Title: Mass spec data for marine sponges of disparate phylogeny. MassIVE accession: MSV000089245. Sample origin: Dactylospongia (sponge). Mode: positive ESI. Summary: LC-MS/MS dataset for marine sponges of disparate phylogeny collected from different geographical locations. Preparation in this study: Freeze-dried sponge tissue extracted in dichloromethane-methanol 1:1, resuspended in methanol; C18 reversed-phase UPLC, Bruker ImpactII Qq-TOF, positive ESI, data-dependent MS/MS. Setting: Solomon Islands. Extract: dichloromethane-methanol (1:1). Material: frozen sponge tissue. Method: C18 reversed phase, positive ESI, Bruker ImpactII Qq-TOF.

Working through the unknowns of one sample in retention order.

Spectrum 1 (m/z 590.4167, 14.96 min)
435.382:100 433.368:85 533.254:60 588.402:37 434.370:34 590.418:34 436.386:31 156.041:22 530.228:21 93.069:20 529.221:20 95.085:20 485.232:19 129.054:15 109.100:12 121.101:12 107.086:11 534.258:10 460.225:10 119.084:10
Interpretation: Ion C31H61NO7P+, likely [M+H]+ of C31H60NO7P; structure open. Class: Glycerophospholipids. A better scan would help confirm this. Confidence 0.83.
Annotated peaks: 590.418 = precursor | 435.382 = C28H51O3+ | 433.368 = C28H49O3+ | 156.041 = C3H11NO4P+ | 129.054 = C6H9O3+ | 119.084 = C9H11+ | 109.100 = C8H13+ | 107.086 = C8H11+ | 95.085 = C7H11+ | 93.069 = C7H9+

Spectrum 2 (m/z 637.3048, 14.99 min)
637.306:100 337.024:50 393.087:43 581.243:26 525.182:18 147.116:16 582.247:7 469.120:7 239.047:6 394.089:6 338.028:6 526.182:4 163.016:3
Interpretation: Ion formula probably C33H51O8P2+. Confidence 0.58.
Annotated peaks: 637.306 = precursor | 581.243 = C29H43O8P2+ | 525.182 = C25H35O8P2+ | 469.120 = C21H27O8P2+ | 393.087 = C15H23O8P2+ | 163.016 = C5H8O4P+ | 147.116 = C11H15+
Candidates for C33H50O8P2 [M+H]+, with the chance of each: CC(C)(C)c1ccc(OP2(=O)OCC3(CO2)COP(=O)(Oc2ccc(C(C)(C)C)cc2C(C)(C)C)OC3)c(C(C)(C)C)c1, p=47% | something else, p=53%

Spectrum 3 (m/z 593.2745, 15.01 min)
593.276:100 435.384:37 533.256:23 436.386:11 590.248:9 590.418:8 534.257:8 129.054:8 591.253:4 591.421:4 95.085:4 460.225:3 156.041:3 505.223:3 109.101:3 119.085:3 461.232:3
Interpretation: Losses from the precursor: C2H4O2 to 533.256. Small ions: 109.101 C8H13+. No formula scored well. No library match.

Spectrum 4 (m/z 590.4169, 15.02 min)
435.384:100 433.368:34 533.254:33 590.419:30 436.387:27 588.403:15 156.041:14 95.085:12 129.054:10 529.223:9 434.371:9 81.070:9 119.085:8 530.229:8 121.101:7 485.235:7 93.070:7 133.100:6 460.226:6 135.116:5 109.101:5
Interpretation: Ion C31H61NO7P+, likely [M+H]+ of C31H60NO7P; structure open. A better scan would help confirm this. Confidence 0.89.
Annotated peaks: 590.419 = precursor | 435.384 = C28H51O3+ | 433.368 = C28H49O3+ | 156.041 = C3H11NO4P+ | 133.100 = C10H13+ | 129.054 = C6H9O3+ | 119.085 = C9H11+ | 109.101 = C8H13+ | 95.085 = C7H11+ | 93.070 = C7H9+ | 81.070 = C6H9+

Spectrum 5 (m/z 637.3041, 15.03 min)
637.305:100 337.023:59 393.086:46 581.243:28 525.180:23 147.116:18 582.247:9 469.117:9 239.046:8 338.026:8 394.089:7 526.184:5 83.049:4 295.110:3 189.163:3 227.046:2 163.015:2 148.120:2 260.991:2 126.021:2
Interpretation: Ion formula probably C33H51O8P2+. Confidence 0.58.
Annotated peaks: 637.305 = precursor | 581.243 = C29H43O8P2+ | 525.180 = C25H35O8P2+ | 469.117 = C21H27O8P2+ | 393.086 = C15H23O8P2+ | 239.046 = C11H12O4P+ | 227.046 = C10H12O4P+ | 189.163 = C14H21+ | 163.015 = C5H8O4P+ | 147.116 = C11H15+ | 83.049 = C5H7O+
Candidates for C33H50O8P2 [M+H]+, with the chance of each: CC(C)(C)c1ccc(OP2(=O)OCC3(CO2)COP(=O)(Oc2ccc(C(C)(C)C)cc2C(C)(C)C)OC3)c(C(C)(C)C)c1, p=47% | something else, p=53%

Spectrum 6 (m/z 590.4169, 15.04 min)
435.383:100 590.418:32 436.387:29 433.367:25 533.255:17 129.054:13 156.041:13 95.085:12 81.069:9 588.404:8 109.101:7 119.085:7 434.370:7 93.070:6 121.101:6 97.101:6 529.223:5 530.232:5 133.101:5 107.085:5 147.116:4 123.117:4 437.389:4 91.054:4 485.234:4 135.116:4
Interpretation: Ion C31H61NO7P+, likely [M+H]+ of C31H60NO7P; structure open. A better scan would help confirm this. Confidence 0.87.
Annotated peaks: 590.418 = precursor | 435.383 = C28H51O3+ | 433.367 = C28H49O3+ | 156.041 = C3H11NO4P+ | 147.116 = C11H15+ | 133.101 = C10H13+ | 129.054 = C6H9O3+ | 123.117 = C9H15+ | 119.085 = C9H11+ | 109.101 = C8H13+ | 107.085 = C8H11+ | 97.101 = C7H13+ | 95.085 = C7H11+ | 93.070 = C7H9+ | 81.069 = C6H9+

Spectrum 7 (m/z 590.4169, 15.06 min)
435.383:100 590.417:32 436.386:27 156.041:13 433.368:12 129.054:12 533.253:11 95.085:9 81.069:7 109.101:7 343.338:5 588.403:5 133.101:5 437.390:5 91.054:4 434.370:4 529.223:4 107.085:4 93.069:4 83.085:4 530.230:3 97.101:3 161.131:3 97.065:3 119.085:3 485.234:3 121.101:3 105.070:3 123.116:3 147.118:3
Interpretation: Tentatively the lipid LPE 26:2 (C31H60NO7P, [M+H]+). Confidence 0.66.
Annotated peaks: 590.417 = precursor | 435.383 = C28H51O3+ | 433.368 = C28H49O3+ | 343.338 = C25H43+ | 156.041 = C3H11NO4P+ | 133.101 = C10H13+ | 129.054 = C6H9O3+ | 109.101 = C8H13+ | 95.085 = C7H11+ | 91.054 = C7H7+ | 81.069 = C6H9+

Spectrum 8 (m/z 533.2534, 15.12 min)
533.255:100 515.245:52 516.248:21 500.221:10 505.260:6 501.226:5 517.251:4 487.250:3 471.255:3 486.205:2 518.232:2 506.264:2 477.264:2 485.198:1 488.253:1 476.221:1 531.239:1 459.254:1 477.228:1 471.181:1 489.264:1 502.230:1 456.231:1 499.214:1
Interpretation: Ion formula probably C33H33N4O3+. Confidence 0.60.
Annotated peaks: 533.255 = precursor | 515.245 = C33H31N4O2+ | 505.260 = C32H33N4O2+ | 487.250 = C32H31N4O+ | 471.255 = C32H31N4+

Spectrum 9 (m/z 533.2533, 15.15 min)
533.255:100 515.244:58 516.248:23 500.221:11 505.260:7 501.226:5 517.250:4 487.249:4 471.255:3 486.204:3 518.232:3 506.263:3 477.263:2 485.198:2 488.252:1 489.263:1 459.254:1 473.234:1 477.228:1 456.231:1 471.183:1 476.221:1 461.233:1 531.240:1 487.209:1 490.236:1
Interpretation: Ion formula probably C33H33N4O3+. Confidence 0.60.
Annotated peaks: 533.255 = precursor | 515.244 = C33H31N4O2+ | 505.260 = C32H33N4O2+ | 487.249 = C32H31N4O+ | 471.255 = C32H31N4+

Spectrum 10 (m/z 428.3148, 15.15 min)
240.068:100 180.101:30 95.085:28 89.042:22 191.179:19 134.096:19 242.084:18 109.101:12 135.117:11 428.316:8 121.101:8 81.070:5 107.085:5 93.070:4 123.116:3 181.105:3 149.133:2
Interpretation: Ion formula probably C27H42NO3+. Some main peaks are unassigned, so the spectrum may be mixed.

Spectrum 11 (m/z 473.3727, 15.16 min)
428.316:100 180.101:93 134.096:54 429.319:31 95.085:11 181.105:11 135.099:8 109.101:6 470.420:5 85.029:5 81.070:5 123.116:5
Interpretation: Ion formula probably C29H49N2O3+. Confidence 0.71.
Annotated peaks: 428.316 = C27H42NO3+ | 180.101 = C10H14NO2+ | 134.096 = C9H12N+ | 123.116 = C9H15+ | 109.101 = C8H13+ | 95.085 = C7H11+ | 85.029 = C4H5O2+ | 81.070 = C6H9+

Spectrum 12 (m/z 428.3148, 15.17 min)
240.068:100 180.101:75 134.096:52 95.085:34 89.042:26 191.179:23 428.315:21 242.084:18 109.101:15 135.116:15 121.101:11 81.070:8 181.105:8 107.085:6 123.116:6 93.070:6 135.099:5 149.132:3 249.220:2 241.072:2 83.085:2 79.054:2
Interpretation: Ion formula probably C27H42NO3+. Confidence 0.51.
Annotated peaks: 428.315 = precursor | 180.101 = C10H14NO2+ | 134.096 = C9H12N+ | 123.116 = C9H15+ | 109.101 = C8H13+ | 107.085 = C8H11+ | 95.085 = C7H11+ | 93.070 = C7H9+ | 81.070 = C6H9+

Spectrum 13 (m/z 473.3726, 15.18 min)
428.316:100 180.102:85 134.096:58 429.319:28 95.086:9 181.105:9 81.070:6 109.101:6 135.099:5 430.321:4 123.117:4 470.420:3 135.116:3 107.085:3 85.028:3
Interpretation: Ion formula probably C29H49N2O3+. Confidence 0.71.
Annotated peaks: 428.316 = C27H42NO3+ | 180.102 = C10H14NO2+ | 134.096 = C9H12N+ | 109.101 = C8H13+ | 95.086 = C7H11+ | 81.070 = C6H9+

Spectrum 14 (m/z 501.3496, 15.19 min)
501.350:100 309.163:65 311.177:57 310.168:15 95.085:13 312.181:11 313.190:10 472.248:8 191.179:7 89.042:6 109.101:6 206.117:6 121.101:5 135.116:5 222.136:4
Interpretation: Small ions: 109.101 C8H13+, 95.085 C7H11+. No formula scored well. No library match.

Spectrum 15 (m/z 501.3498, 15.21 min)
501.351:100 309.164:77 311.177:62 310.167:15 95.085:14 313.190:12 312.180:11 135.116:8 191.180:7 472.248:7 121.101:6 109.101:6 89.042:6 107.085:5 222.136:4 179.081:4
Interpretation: Small ions: 109.101 C8H13+, 107.085 C8H11+, 95.085 C7H11+. No formula scored well. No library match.

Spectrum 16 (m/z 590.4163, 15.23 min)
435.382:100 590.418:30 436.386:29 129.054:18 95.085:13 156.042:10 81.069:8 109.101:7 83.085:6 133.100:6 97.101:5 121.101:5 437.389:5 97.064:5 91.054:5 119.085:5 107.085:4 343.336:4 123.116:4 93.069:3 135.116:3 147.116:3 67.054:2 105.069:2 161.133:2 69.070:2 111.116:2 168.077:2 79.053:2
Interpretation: Tentatively the lipid LPE 26:2 (C31H60NO7P, [M+H]+). Confidence 0.68.
Annotated peaks: 590.418 = precursor | 435.382 = C28H51O3+ | 156.042 = C3H11NO4P+ | 133.100 = C10H13+ | 129.054 = C6H9O3+ | 119.085 = C9H11+ | 109.101 = C8H13+ | 107.085 = C8H11+ | 97.101 = C7H13+ | 97.064 = C6H9O+ | 95.085 = C7H11+ | 91.054 = C7H7+ | 83.085 = C6H11+ | 81.069 = C6H9+
